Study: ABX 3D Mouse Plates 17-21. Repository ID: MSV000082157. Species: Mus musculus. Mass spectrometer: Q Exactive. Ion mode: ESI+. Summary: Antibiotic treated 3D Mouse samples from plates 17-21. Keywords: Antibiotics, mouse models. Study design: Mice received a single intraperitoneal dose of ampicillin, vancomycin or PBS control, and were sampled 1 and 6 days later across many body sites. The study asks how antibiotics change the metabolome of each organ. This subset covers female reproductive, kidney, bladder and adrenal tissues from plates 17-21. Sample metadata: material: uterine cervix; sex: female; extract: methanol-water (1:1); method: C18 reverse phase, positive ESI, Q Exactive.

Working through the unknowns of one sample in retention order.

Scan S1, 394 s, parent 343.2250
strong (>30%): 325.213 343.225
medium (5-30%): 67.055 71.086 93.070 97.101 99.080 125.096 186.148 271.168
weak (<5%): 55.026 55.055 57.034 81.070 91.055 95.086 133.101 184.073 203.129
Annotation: Tentative composition C20H32NaO3+. A better scan would help confirm this.
Assigned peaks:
  55.055 = C4H7+
  57.034 = C3H5O+
  67.055 = C5H7+
  71.086 = C5H11+
  81.070 = C6H9+
  91.055 = C7H7+
  93.070 = C7H9+
  95.086 = C7H11+
  97.101 = C7H13+
  99.080 = C6H11O+
  125.096 = C8H13O+
  133.101 = C10H13+
  271.168 = C16H24NaO2+
  325.213 = C20H30NaO2+
  343.225 = C20H32NaO3+ precursor
Chance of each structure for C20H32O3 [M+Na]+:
  C=CC(C)(O)CCC1C(=C)CCC2C(C)(C(=O)O)CCCC12C 16%
  something else 84%

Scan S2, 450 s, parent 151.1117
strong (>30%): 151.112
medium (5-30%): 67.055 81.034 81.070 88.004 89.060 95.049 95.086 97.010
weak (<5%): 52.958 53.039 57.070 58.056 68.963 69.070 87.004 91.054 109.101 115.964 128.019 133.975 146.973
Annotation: The ion is C10H15O+.
Assigned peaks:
  53.039 = C4H5+
  57.070 = C4H9+
  67.055 = C5H7+
  69.070 = C5H9+
  81.034 = C5H5O+
  81.070 = C6H9+
  91.054 = C7H7+
  95.049 = C6H7O+
  95.086 = C7H11+
  109.101 = C8H13+
  151.112 = C10H15O+ precursor
Chance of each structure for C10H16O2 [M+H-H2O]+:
  (5-pentylfuran-2-yl)methanol, CCCCCc1ccc(CO)o1 5%
  something else 95%

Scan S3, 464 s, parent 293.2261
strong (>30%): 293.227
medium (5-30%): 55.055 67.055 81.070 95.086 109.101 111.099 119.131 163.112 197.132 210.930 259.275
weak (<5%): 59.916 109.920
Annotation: Tentative composition C22H29+.
Assigned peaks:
  55.055 = C4H7+
  67.055 = C5H7+
  81.070 = C6H9+
  95.086 = C7H11+
  109.101 = C8H13+
  197.132 = C15H17+
  293.227 = C22H29+ precursor

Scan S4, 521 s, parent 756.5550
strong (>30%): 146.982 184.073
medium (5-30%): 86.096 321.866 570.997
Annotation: Probably PC 34:3, C42H78NO8P, as [M+H]+. A better scan would help confirm this.
Assigned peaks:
  86.096 = C5H12N+
  184.073 = C5H15NO4P+

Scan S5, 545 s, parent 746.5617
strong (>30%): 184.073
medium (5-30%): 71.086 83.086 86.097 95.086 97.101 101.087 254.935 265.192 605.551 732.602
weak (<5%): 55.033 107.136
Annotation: Small ions: 97.101 C7H13+, 95.086 C7H11+, 86.097 C5H12N+, 83.086 C6H11+, 71.086 C5H11+.

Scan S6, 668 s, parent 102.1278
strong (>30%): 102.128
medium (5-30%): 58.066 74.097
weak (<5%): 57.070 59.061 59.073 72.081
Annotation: [M+H]+ of C6H15N, probably Triethylamine, CCN(CC)CC. Class: Organonitrogen compounds.
Assigned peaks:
  57.070 = C4H9+
  58.066 = C3H8N+
  72.081 = C4H10N+
  74.097 = C4H12N+
  102.128 = C6H16N+ precursor
Chance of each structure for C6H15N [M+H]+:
  Triethylamine, CCN(CC)CC 76%
  something else 24%

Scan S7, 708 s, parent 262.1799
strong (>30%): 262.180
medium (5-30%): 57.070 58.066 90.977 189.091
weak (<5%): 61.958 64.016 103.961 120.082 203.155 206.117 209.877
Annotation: Tentative composition C16H24NO2+.
Assigned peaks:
  57.070 = C4H9+
  58.066 = C3H8N+
  120.082 = C8H10N+
  189.091 = C12H13O2+
  206.117 = C12H16NO2+
  262.180 = C16H24NO2+ precursor
Chance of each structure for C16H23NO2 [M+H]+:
  (2,2,6,6-tetramethylpiperidin-4-yl) benzoate, CC1(C)CC(OC(=O)c2ccccc2)CC(C)(C)N1 15%
  something else 85%
